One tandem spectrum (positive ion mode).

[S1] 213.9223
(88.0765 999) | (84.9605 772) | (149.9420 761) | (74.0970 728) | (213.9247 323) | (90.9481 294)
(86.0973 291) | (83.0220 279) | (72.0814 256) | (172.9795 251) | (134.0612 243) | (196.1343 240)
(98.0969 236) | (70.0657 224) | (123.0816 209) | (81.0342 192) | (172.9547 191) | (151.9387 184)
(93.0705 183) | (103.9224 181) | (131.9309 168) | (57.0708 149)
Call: Likely inorganic or metal-containing ion. A better scan would help confirm this. Estimated probability 0.78. It comes off at 102 s.

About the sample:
Species: Homo sapiens
MS platform: Q Exactive
Preparation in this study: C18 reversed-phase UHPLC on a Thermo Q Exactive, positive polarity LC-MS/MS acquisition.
Material: blood plasma
Method: C18 RP-UHPLC, positive mode, Q Exactive
Title: ONR HumanStudy
Accession: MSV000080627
